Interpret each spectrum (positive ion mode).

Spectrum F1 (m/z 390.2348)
84.0806; 100.0 C5H10N+
85.0780; 4.0
85.0840; 29.2
86.0877; 5.2
129.1020; 15.6 C6H13N2O+
ID: Tentatively aspartyllysyllysine, NCCCCC(NC(=O)C(CCCCN)NC(=O)C(N)CC(=O)O)C(=O)O or a related isomer (C16H31N5O6, [M+H]+). (p = 0.51) The spectrum may be mixed. It comes off at 941 s. CE 50.

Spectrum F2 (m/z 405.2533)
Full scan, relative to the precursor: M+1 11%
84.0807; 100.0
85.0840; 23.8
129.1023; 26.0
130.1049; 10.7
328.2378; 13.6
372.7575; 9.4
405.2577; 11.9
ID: Tentatively lysylglutamyllysine, NCCCCC(N)C(=O)NC(CCC(=O)O)C(=O)NC(CCCCN)C(=O)O or a related isomer (C17H33N5O6, [M+H]+). Likely class: Polypeptides. What was isolated is the M+1 isotope of that ion. (p = 0.60). It comes off at 1041 s. CE 50.

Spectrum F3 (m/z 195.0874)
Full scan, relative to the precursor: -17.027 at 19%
70.0651; 67.6 C4H8N+
82.0275; 27.8
82.0523; 54.0
95.1115; 28.3
98.0605; 52.6 C5H8NO+ loss of C3H3N3O
110.0714; 67.8 C5H8N3+ loss of C3H3NO2
122.0715; 100.0 C6H8N3+ loss of C2H3NO2
167.0927; 54.7 C7H11N4O+ loss of CO
195.0891; 40.0 C8H11N4O2+ precursor
ID: Tentatively Cyclo(-Gly-His), O=C1CNC(=O)C(Cc2cnc[nH]2)N1 or a related isomer (C8H10N4O2, [M+H]+). Likely class: Carboxylic acids and derivatives. (p = 0.60). It comes off at 816 s. CE 50.
Possible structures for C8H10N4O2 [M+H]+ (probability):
- Cyclo(-Gly-His), O=C1CNC(=O)C(Cc2cnc[nH]2)N1: 60%
- none of these: 40%

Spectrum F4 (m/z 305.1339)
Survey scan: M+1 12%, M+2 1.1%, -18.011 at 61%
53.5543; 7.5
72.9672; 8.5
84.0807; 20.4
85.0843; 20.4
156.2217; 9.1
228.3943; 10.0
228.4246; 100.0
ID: Tentative composition C12H21N2O7+. A better scan would help confirm this. Some main peaks are unassigned, so the spectrum may be mixed. It comes off at 856 s. CE 50.

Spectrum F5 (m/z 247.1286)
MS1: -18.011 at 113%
70.0650; 100.0 C4H8N+
72.0807; 46.9 C4H10N+
84.0808; 46.6 C5H10N+
85.0842; 23.3
90.9388; 13.1
ID: Ion C10H19N2O5+, likely [M+H]+ of C10H18N2O5; structure open. (p = 0.72). It comes off at 810 s. CE 50.

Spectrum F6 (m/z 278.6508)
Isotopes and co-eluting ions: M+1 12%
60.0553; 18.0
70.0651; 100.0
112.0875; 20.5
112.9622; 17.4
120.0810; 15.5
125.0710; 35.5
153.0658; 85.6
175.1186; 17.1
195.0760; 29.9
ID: Small ions: 70.0651 C4H8N+. It comes off at 809 s. CE 50.

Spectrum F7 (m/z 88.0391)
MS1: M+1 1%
42.0337; 100.0 C2H4N+ loss of CH2O2
70.0286; 25.9 C3H4NO+ loss of H2O
88.0391; 49.5 C3H6NO2+ precursor
ID: Ion formula C3H6NO2+; adduct and structure open. Likely class: Carboxylic acids and derivatives. Possibly formed in the source. (p = 1.00). It comes off at 851 s. CE 50.

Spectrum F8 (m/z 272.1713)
59.3970; 7.9
60.0554; 16.3
70.0650; 100.0 C4H8N+
90.1332; 7.5
118.7088; 8.7
121.6759; 7.7
160.3520; 8.4
228.4276; 26.2
272.1728; 12.0 C11H22N5O3+ precursor
ID: Ion C11H22N5O3+, likely [M+H]+ of C11H21N5O3; structure open. Likely class: Carboxylic acids and derivatives. A better scan would help confirm this. (p = 0.92). It comes off at 785 s. CE 50.
Possible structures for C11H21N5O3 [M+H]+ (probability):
- NC(N)=NCCCC(N)C(=O)N1CCCC1C(=O)O: 36%
- Prolylarginine, N=C(N)NCCCC(NC(=O)C1CCCN1)C(=O)O: 6%
- none of these: 58%

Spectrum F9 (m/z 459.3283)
63.0535; 20.1
70.0652; 46.3 C4H8N+
84.0806; 100.0 C5H10N+
86.0599; 24.7 C4H8NO+
129.1021; 35.7 C6H13N2O+
130.0870; 15.8 C6H12NO2+
147.1124; 18.2 C6H15N2O2+
173.8652; 16.1
177.0364; 14.1
442.8842; 22.0
ID: Ion C21H43N6O5+, likely [M+H]+ of C21H42N6O5; structure open. (p = 0.77) The spectrum may be mixed. It comes off at 930 s. CE 50.

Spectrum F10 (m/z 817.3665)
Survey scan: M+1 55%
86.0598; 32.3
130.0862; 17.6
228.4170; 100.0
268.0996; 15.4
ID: Tentative composition C32H53N10O15+. A better scan would help confirm this. Some main peaks are unassigned, so the spectrum may be mixed. It comes off at 865 s. CE 50.

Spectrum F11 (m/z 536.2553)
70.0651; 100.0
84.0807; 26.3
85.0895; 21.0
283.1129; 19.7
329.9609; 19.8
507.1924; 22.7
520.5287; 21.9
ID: Small ions: 84.0807 C5H10N+, 70.0651 C4H8N+. The spectrum may be mixed. It comes off at 937 s. CE 50.

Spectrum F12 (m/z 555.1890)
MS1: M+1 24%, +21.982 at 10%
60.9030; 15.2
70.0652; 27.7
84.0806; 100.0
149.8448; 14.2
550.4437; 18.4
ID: Small ions: 84.0806 C5H10N+, 70.0652 C4H8N+. It comes off at 984 s. CE 50.

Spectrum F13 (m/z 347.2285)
84.0806; 100.0 C5H10N+
129.1026; 51.9 C6H13N2O+
130.0867; 15.6 C6H12NO2+
147.1124; 13.0 C6H15N2O2+
271.7414; 14.0
278.1519; 11.4
ID: Tentatively Lys-Leu-Ser, CC(C)CC(NC(=O)C(N)CCCCN)C(=O)NC(CO)C(=O)O or a related isomer (C15H30N4O5, [M+H]+). Likely class: Polypeptides. (p = 0.51). It comes off at 792 s. CE 50.
Possible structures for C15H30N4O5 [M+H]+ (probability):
- Lys-Leu-Ser, CC(C)CC(NC(=O)C(N)CCCCN)C(=O)NC(CO)C(=O)O: 20%
- Lys-Ile-Ser, CCC(C)C(NC(=O)C(N)CCCCN)C(=O)NC(CO)C(=O)O: 5%
- none of these: 75%

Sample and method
Source: Escherichia coli
MS platform: Thermo Orbitrap Exploris 240
This injection: dose: 4x MIC; time: 4 h; material: culture supernatant; strain: clinical isolate
Study: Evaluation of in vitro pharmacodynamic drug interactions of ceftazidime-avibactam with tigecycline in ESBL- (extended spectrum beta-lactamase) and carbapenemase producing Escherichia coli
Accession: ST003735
